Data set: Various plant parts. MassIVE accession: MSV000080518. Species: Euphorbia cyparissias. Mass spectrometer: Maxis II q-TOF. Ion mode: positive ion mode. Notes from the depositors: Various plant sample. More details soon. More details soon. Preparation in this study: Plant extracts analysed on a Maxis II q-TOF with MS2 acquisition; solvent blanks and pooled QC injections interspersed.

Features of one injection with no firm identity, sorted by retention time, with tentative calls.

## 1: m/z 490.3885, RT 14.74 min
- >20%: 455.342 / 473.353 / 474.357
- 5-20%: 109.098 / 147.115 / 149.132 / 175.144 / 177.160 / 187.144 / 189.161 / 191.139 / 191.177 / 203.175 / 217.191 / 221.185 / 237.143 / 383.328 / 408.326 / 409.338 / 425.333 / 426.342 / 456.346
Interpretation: Ion formula probably C30H52NO4+.

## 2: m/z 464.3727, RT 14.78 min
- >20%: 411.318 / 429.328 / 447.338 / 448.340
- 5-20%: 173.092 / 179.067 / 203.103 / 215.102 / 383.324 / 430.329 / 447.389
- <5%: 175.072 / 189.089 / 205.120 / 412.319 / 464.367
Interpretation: Ion formula probably C28H50NO4+.

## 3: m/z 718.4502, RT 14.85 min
- >20%: 283.163 / 293.148 / 311.158 / 353.168 / 465.292 / 525.311 [C28H45O9+]
- 5-20%: 153.089 / 155.139 / 171.078 [C12H11O+] / 173.094 [C12H13O+] / 197.131 [C15H17+] / 237.122 / 241.118 / 255.099 [C16H15O3+] / 265.154 / 294.150 / 312.159 / 329.168 / 335.158 / 371.178 [C29H23+] / 419.288 / 447.279
Interpretation: Ion formula probably C40H64NO10+.

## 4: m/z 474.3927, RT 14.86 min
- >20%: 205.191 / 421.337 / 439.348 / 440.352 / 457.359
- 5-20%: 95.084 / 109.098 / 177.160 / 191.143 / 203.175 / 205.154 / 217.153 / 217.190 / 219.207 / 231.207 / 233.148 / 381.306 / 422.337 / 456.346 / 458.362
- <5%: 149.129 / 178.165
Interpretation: Candidate ion formulas, none certain: C25H52N3O5+ (92% of fragment height). The first would be C25H51N3O5 as [M+H]+. Assuming C25H52N3O5+: assigned ions: 457.359 C25H49N2O5+, 439.348 C25H47N2O4+, 422.337 C24H44N3O3+, 421.337 C25H45N2O3+, 381.306 C22H41N2O3+, 233.148 C10H21N2O4+, 231.207 C12H27N2O2+, 219.207 C11H27N2O2+, 217.190 C11H25N2O2+, 217.153 C10H21N2O3+, 205.191 C10H25N2O2+, 205.154 C9H21N2O3+, 203.175 C10H23N2O2+, 191.143 C13H19O+, 177.160 C8H21N2O2+, 149.129 C6H17N2O2+, 95.084 C7H11+. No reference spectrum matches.

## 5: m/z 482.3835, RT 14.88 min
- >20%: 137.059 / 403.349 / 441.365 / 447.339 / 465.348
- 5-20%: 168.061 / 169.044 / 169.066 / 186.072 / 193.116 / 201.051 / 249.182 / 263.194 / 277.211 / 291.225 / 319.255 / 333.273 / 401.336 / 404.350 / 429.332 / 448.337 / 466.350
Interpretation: Composition C28H52NO5+; not identified further. This scan alone may not settle the call. Some main peaks are unassigned, so the spectrum may be mixed.

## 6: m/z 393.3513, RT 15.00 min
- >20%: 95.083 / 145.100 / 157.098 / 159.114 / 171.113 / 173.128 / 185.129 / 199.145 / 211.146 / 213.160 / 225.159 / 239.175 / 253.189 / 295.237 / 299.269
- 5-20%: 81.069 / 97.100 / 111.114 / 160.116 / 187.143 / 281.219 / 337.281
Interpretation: Low-mass fragments fit 97.100 C7H13+. Candidate ion formulas, none certain: C24H45N2O2+ (88% of fragment height). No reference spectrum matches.

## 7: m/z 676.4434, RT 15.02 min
- >20%: 227.137 / 237.123 / 238.130 [C9H20NO6+] / 239.137 / 251.137 / 255.131 / 256.138 [C9H22NO7+] / 269.147 / 279.133 / 283.164 / 293.146 / 297.143 / 307.127 / 311.157 / 313.265 / 315.153 / 325.135 / 343.147 [C27H19+] / 543.321
- 5-20%: 223.109 / 329.168 / 497.319
Interpretation: Ion formula probably C38H62NO9+.

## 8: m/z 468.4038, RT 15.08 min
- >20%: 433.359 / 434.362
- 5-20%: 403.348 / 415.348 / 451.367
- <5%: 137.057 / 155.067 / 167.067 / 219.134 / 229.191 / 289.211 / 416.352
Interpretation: Ion formula probably C28H54NO4+.
